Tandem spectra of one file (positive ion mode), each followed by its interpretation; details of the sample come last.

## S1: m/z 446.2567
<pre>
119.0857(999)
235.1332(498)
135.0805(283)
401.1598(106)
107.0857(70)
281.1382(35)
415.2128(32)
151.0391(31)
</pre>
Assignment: Ion C25H36NO6+, likely [M+NH4]+ of C25H32O6; structure open. RT = 291 s.
Chance of each structure for C25H32O6 [M+NH4]+: Cc1ccc(C2OC(C(O)CO)C3OC(c4ccc(C)c(C)c4)OC(C)C3O2)cc1C: 0.13 | Cc1ccc(C2OC3COC(c4ccc(C(C)C)cc4)OC3C(C(O)CO)O2)cc1C: 0.09 | Cc1ccc(C2OCC3OC(c4ccc(C(C)C)cc4)OC(C(O)CO)C3O2)cc1C: 0.05 | none of these: 0.73
Peak assignments: 107.0857: C8H11+ | 119.0857: C9H11+ | 135.0805: C9H11O+ | 235.1332: C14H19O3+

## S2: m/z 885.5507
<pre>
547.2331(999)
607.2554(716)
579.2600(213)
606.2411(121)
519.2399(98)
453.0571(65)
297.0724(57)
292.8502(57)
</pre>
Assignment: [M+H]+ of C55H72N4O6; a weak lead is Pheophytin-b, C=Cc1c(C)c2cc3nc(c4c5[nH]c(cc6nc(cc1[nH]2)C(C=O)=C6CC)c(C)c5C(=O)C4C(=O)OC)C(CCC(=O)OCC=C(C)CCCC(C)CCCC(C)CCCC(C)C)C3C or something close to it. Class: Tetrapyrroles and derivatives. RT = 379 s.
Chance of each structure for C55H72N4O6 [M+H]+: Pheophytin-b, C=Cc1c(C)c2cc3nc(c4c5[nH]c(cc6nc(cc1[nH]2)C(C=O)=C6CC)c(C)c5C(=O)C4C(=O)OC)C(CCC(=O)OCC=C(C)CCCC(C)CCCC(C)CCCC(C)C)C3C: 0.66 | none of these: 0.34
Peak assignments: 519.2399: C32H31N4O3+ | 547.2331: C33H31N4O4+ | 579.2600: C34H35N4O5+ | 607.2554: C35H35N4O6+

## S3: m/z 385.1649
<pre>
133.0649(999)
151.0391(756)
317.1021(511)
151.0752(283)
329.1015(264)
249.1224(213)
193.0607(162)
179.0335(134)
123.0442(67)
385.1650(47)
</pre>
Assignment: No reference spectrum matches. Formula: undetermined. Losses from the precursor: C4H8 to 329.1015, C5H8 to 317.1021. Fragments with one fitting formula: 123.0442 C7H7O2+. RT = 313 s

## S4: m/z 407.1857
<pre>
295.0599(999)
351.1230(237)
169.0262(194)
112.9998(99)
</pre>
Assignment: Ion C25H27O5+, likely [M+H]+ of C25H26O5; structure open. RT = 321 s.
Chance of each structure for C25H26O5 [M+H]+: 6,8-diprenylgenistein, CC(C)=CCc1c(O)c(CC=C(C)C)c2occ(-c3ccc(O)cc3)c(=O)c2c1O: 0.38 | CC(C)=CCc1c(O)c(CC=C(C)C)c2oc(-c3ccccc3)c(O)c(=O)c2c1O: 0.08 | Gancaonin Q, CC(C)=CCc1cc(-c2cc(=O)c3c(O)c(CC=C(C)C)c(O)cc3o2)ccc1O: 0.03 | none of these: 0.51
Peak assignments: 295.0599: C17H11O5+ | 351.1230: C21H19O5+ loss of C4H8

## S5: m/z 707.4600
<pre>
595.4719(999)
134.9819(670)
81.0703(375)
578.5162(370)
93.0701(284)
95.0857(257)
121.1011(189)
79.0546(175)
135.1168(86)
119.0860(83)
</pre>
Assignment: Ion C38H69NaO8P+, likely [M+Na]+ of C38H69O8P; structure open. Class: Glycerophospholipids. RT = 313 s.
Chance of each structure for C38H69O8P [M+Na]+: CCC=CCC=CCC=CCCCCCCCC(=O)OC(COC(=O)CCCCCCCCCCCCCCC)COP(=O)(O)OC: 0.30 | CCC=CCC=CCC=CCCCCCCCC(=O)OCC(COP(=O)(O)OC)OC(=O)CCCCCCCCCCCCCCC (in silico): 0.04 | CCCCC=CCC=CCCCCCCCC(=O)OC(COC(=O)CCCCCCCC=CCCCCCCC)COP(=O)(O)OC: 0.03 | none of these: 0.63
Peak assignments: 79.0546: C6H7+ | 81.0703: C6H9+ | 93.0701: C7H9+ | 95.0857: C7H11+ | 119.0860: C9H11+ | 121.1011: C9H13+ | 134.9819: CH5NaO4P+ | 135.1168: C10H15+

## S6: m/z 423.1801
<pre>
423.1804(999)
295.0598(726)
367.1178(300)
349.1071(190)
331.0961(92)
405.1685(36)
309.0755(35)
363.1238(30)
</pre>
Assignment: [M+H]+ of C25H26O6; a weak lead is CC(C)=CCc1c2c(c3occ(-c4ccc(O)cc4)c(=O)c3c1O)CC(C(C)(C)O)O2 or something close to it. Class: Isoflavonoids. RT = 308 s.
Peak assignments: 295.0598: C17H11O5+ | 309.0755: C18H13O5+ | 349.1071: C21H17O5+ loss of C4H10O | 363.1238: C22H19O5+ loss of C3H8O | 367.1178: C21H19O6+ loss of C4H8 | 405.1685: C25H25O5+ loss of H2O | 423.1804: C25H27O6+ (precursor)

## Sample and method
Species: Cucumis melo
Acquired on: Q Exactive
Study design: Melon plants were inoculated with Pseudomonas strains (1606, 3610, or both) or Bacbacillus FZB42 and compared with uninoculated controls. Metabolites were profiled in roots, stems, leaves and soil to see how bacterization alters the metabolome.
This injection: treatment: Pseudomonas 1606 and 3610 together; material: root
Project: bacterized plants
